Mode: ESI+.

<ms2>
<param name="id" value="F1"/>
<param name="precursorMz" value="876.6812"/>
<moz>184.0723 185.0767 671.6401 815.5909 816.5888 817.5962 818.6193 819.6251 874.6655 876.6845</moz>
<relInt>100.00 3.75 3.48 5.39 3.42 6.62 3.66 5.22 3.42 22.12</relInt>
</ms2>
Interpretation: Ion C52H95NO7P+, likely [M+H]+ of C52H94NO7P; structure open. (p = 0.83). Retention 511 s.

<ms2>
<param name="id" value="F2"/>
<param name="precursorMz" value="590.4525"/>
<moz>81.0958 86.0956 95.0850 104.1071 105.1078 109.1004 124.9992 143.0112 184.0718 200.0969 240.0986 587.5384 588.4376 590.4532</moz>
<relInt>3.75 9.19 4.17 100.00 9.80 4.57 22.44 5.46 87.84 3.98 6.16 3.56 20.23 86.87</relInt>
<label>"" "C5H12N+" "C7H11+" "C5H14NO+" "" "C8H13+" "C2H6O4P+" "" "" "" "C8H19NO5P+" "" "" "C32H65NO6P+ precursor"</label>
</ms2>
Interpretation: Ion C32H65NO6P+, likely [M+H]+ of C32H64NO6P; structure open. Class: Glycerophospholipids. (p = 0.92). Retention 519 s.

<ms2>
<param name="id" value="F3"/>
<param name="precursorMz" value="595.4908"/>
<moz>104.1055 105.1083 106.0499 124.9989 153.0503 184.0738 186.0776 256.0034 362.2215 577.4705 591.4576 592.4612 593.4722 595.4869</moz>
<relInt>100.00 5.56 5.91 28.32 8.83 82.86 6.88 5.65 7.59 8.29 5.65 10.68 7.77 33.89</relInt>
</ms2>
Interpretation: Best ion formula, uncertain: C32H69NO6P+. The selected precursor is its M+1 isotope peak. (p = 0.67). Retention 520 s.

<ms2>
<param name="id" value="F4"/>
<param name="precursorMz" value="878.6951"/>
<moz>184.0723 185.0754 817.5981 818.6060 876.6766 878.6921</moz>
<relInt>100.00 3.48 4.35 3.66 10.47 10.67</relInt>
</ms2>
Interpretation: Ion C52H97NO7P+, likely [M+H]+ of C52H96NO7P; structure open. (p = 0.86). Retention 528 s.

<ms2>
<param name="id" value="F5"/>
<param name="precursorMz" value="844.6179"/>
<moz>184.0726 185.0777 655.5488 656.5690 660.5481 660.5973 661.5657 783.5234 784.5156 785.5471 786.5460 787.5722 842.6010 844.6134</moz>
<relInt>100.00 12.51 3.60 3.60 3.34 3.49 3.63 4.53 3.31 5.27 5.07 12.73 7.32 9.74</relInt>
<label>"" "" "" "" "" "" "" "" "" "C47H78O7P+" "" "" "" "C50H87NO7P+ precursor"</label>
</ms2>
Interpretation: Best ion formula, uncertain: C50H87NO7P+. This ion alone may not settle the call. (p = 0.69). Retention 532 s.

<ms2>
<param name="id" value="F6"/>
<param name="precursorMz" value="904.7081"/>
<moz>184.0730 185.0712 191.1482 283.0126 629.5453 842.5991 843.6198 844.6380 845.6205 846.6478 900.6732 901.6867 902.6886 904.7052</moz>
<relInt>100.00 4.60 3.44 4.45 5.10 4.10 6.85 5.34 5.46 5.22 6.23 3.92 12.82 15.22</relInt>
<label>"" "" "" "" "C41H73O4+" "" "" "" "" "" "" "" "" "C54H99NO7P+ precursor"</label>
</ms2>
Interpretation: Ion C54H99NO7P+, likely [M+H]+ of C54H98NO7P; structure open. Class: Glycerophospholipids. (p = 0.84). Retention 534 s.

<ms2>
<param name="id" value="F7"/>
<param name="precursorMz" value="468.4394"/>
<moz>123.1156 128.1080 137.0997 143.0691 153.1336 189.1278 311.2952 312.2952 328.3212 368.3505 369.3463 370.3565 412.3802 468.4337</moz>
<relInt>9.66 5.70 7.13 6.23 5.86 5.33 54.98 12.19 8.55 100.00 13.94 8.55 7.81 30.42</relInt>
<label>"C9H15+" "" "" "C7H11O3+" "" "" "" "" "C20H42NO2+" "C23H46NO2+" "" "" "" "C29H58NO3+ precursor"</label>
</ms2>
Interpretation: [M+H]+ of C29H57NO3; a weak lead is CCCCCCCCCCCCCCCCCC(=O)OCCN1C(C)(C)CC(O)CC1(C)C or something close to it. Class: Fatty Acyls. A better scan would help confirm this. (p = 0.70). Retention 536 s.
Ranked candidates for C29H57NO3 [M+H]+: CCCCCCCCCCCCCCCCCC(=O)OCCN1C(C)(C)CC(O)CC1(C)C, p=0.70 | none of these, p=0.30

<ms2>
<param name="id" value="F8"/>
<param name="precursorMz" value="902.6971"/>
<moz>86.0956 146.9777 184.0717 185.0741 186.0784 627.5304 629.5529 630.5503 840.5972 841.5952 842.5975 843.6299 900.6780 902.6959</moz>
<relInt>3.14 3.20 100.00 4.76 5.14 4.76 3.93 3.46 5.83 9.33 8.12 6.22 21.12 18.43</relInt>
<label>"" "" "" "" "" "C41H71O4+" "" "" "" "" "" "" "" "C54H97NO7P+ precursor"</label>
</ms2>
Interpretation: Ion C54H97NO7P+, likely [M+H]+ of C54H96NO7P; structure open. (p = 0.76). Retention 537 s.

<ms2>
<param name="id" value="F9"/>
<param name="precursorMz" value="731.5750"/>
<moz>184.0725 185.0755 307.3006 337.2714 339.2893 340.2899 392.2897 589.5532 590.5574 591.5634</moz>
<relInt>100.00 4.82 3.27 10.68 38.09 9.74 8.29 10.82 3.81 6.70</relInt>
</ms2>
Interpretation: Ion formula C41H81NO7P+; adduct and structure open. Class: Glycerophospholipids. The selected precursor is its M+1 isotope peak. (p = 0.96). Retention 538 s.

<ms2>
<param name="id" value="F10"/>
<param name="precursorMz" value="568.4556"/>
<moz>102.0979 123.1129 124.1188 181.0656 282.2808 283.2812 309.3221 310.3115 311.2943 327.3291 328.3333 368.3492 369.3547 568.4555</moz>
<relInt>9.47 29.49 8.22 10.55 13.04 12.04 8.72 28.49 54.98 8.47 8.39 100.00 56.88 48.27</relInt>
<label>"" "" "" "" "" "" "" "" "C20H39O2+" "" "" "C23H46NO2+" "" "C33H62NO6+ precursor"</label>
</ms2>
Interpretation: Best ion formula, uncertain: C33H62NO6+. (p = 0.57). Retention 541 s.

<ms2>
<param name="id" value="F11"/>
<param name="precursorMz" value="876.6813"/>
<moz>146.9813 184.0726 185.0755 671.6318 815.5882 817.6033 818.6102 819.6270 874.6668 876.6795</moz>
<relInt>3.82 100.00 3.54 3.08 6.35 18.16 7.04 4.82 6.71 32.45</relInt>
<label>"" "" "" "" "" "C49H86O7P+" "" "" "" "C52H95NO7P+ precursor"</label>
</ms2>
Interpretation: Ion C52H95NO7P+, likely [M+H]+ of C52H94NO7P; structure open. (p = 0.85). Retention 542 s.

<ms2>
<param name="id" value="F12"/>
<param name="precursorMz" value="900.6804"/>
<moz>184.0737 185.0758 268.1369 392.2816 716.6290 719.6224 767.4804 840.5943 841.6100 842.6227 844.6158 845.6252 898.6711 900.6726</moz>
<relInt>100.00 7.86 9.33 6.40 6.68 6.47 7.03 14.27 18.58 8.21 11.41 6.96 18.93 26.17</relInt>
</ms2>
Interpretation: Best ion formula, uncertain: C54H95NO7P+. A better scan would help confirm this. Retention 545 s.

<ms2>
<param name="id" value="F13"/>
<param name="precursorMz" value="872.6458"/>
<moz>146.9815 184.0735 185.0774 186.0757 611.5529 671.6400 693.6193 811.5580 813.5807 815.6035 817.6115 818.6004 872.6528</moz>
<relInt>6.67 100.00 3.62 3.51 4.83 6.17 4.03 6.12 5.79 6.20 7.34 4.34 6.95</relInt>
<label>"" "" "" "" "" "" "" "" "" "" "" "C48H85NO7P+" "C52H91NO7P+ precursor"</label>
</ms2>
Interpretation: Best ion formula, uncertain: C52H91NO7P+. A better scan would help confirm this. (p = 0.68). Retention 551 s.

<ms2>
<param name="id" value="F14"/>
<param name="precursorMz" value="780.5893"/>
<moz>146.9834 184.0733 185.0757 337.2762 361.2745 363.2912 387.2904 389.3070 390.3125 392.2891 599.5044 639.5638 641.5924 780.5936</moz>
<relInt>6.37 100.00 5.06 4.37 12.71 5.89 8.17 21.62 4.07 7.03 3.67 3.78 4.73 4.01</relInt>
<label>"C4H4O4P+" "" "" "" "" "" "" "C28H39N+•" "" "C20H43NO4P+" "" "" "" "C45H83NO7P+ precursor"</label>
</ms2>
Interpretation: Best ion formula, uncertain: C45H83NO7P+. Retention 551 s.

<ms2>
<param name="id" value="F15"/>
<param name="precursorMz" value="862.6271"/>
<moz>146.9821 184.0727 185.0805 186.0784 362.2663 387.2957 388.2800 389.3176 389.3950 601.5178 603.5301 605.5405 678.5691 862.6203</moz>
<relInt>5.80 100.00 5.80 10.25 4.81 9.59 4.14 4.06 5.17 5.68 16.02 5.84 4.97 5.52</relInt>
<label>"" "" "C9H13O4+" "" "C22H36NO3+" "" "" "" "" "C39H69O4+" "C39H71O4+" "" "" ""</label>
</ms2>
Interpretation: A weak lead: PC 42:6, C50H88NO8P, [M+H]+. (p = 0.58). Retention 556 s.

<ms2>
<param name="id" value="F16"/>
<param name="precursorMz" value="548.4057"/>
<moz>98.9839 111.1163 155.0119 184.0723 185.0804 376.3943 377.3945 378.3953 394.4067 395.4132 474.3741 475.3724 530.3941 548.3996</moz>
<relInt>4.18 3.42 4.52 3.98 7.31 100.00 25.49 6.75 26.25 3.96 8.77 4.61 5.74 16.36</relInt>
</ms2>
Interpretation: Best ion formula, uncertain: C29H59NO6P+. Retention 560 s.

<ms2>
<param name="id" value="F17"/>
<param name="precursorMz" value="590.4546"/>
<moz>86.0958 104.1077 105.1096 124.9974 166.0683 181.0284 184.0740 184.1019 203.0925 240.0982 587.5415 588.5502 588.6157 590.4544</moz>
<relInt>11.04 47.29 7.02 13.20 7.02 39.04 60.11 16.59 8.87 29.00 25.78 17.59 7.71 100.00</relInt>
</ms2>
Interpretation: Best ion formula, uncertain: C32H65NO6P+. A better scan would help confirm this. Retention 561 s.

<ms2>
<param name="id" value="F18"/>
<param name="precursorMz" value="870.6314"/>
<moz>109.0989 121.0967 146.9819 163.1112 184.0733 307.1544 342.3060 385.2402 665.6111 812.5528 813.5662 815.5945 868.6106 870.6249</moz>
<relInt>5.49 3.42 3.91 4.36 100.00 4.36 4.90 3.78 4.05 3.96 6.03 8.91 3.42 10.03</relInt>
<label>"" "" "" "C11H15O+" "" "" "" "" "" "" "" "C49H84O7P+" "" "C50H90NNaO7P+ precursor"</label>
</ms2>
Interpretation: Best ion formula, uncertain: C50H90NNaO7P+. This ion alone may not settle the call. (p = 0.58). Retention 562 s.

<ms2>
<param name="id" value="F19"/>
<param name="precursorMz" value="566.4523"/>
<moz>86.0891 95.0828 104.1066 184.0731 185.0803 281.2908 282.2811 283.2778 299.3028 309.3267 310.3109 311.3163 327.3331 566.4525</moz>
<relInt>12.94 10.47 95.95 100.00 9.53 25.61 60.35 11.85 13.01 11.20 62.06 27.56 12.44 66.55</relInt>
<label>"" "" "C5H14NO+" "" "" "" "" "" "" "" "" "" "" "C30H65NO6P+ precursor"</label>
</ms2>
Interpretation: Probably LPC O-22:0, C30H64NO6P, as [M+H]+. (p = 0.73). Retention 565 s.

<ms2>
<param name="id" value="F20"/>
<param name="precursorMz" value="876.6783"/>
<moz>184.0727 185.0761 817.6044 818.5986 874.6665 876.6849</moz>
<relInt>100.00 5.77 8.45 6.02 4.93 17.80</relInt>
<label>"" "" "C49H86O7P+" "C48H85NO7P+" "" "C52H95NO7P+ precursor"</label>
</ms2>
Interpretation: Ion C52H95NO7P+, likely [M+H]+ of C52H94NO7P; structure open. (p = 0.86). Retention 577 s.

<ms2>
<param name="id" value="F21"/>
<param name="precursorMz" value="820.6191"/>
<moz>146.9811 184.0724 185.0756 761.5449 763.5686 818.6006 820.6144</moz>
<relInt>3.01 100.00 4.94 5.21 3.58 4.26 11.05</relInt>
<label>"" "" "" "C45H78O7P+" "" "" "C48H87NO7P+ precursor"</label>
</ms2>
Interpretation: Ion C48H87NO7P+, likely [M+H]+ of C48H86NO7P; structure open. Class: Glycerophospholipids. A better scan would help confirm this. (p = 0.88). Retention 579 s.

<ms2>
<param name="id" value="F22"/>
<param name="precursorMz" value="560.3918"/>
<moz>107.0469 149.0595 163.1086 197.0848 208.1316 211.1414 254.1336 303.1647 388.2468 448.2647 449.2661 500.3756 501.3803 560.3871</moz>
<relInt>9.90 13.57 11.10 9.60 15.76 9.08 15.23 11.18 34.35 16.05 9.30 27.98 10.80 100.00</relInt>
<label>"C5H8NaO+" "C9H9O2+" "C9H16NaO+" "" "C12H18NO2+" "" "C11H21NNaO4+" "" "" "C23H39NNaO6+" "" "" "" "C31H55NNaO6+ precursor"</label>
</ms2>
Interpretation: Best ion formula, uncertain: C31H55NNaO6+. Class: Fatty Acyls. A better scan would help confirm this. (p = 0.87). Retention 581 s.

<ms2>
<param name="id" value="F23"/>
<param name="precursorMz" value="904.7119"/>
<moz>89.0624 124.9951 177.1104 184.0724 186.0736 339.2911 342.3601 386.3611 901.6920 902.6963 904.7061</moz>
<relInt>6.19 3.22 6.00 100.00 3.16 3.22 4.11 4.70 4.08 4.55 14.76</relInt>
<label>"" "" "" "" "" "" "" "C23H48NO3+" "" "" "C54H99NO7P+ precursor"</label>
</ms2>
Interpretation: Ion C54H99NO7P+, likely [M+H]+ of C54H98NO7P; structure open. Class: Glycerophospholipids. (p = 0.84). Retention 584 s.

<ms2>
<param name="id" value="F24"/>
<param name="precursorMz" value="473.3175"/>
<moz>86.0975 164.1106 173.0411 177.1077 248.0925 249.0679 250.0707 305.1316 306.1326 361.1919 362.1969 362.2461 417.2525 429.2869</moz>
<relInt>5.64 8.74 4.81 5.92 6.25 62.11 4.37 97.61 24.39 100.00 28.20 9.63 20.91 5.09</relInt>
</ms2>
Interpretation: Best ion formula, uncertain: C29H46O3P+. A better scan would help confirm this. Retention 586 s.

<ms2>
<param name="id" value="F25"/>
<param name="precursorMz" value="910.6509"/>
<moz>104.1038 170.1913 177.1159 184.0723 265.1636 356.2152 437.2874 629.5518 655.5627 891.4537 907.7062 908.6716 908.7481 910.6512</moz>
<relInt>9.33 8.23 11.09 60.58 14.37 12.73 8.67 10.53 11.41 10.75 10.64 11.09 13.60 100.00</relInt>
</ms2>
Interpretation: A weak lead: PS 45:4, C51H92NO10P, [M+H]+. Retention 586 s.

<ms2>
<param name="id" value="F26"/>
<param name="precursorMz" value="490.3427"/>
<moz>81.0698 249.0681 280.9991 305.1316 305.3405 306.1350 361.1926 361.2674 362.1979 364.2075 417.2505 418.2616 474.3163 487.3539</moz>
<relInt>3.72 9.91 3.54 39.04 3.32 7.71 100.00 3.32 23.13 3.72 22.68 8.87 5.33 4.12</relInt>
<label>"" "" "" "" "" "" "C21H30O3P+" "" "" "" "" "" "" ""</label>
</ms2>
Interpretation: Best ion formula, uncertain: C29H49NO3P+. Class: Benzene and substituted derivatives. A better scan would help confirm this. (p = 0.76). Retention 586 s.
Ranked candidates for C29H45O3P [M+NH4]+: bis(2,4-ditert-butylphenyl) methyl phosphite, COP(Oc1ccc(C(C)(C)C)cc1C(C)(C)C)Oc1ccc(C(C)(C)C)cc1C(C)(C)C, p=0.29 | CC(C)(C)c1ccc(OP(C)(=O)Oc2ccc(C(C)(C)C)cc2C(C)(C)C)c(C(C)(C)C)c1, p=0.08 | none of these, p=0.63

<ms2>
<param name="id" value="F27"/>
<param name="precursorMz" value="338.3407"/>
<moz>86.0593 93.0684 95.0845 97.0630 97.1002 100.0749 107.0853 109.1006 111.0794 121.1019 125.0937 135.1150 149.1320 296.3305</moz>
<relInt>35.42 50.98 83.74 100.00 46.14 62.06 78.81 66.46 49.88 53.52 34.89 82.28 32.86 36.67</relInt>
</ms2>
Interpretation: Ion formula C22H44NO+; adduct and structure open. Retention 591 s.

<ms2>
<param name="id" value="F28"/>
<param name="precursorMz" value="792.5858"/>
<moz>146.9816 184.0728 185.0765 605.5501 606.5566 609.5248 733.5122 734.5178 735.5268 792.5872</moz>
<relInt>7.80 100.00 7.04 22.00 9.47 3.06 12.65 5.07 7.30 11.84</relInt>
<label>"" "" "" "" "" "" "C43H74O7P+" "" "C43H76O7P+" "C46H83NO7P+ precursor"</label>
</ms2>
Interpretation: Best ion formula, uncertain: C46H83NO7P+. A better scan would help confirm this. (p = 0.51). Retention 601 s.

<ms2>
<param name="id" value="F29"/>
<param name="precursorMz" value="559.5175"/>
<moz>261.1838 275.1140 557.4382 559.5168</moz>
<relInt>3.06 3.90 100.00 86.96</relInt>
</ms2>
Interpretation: Ion formula C34H68N2NaO2+; adduct and structure open. This ion alone may not settle the call. Retention 602 s.

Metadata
Species: Homo sapiens
Mass spectrometer: maXis
Extract: ethyl acetate and methanol
Clinical group: cystic fibrosis
Material: sputum
Method: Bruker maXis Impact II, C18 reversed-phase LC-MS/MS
Study: Longitudinal CF Sputum Samples
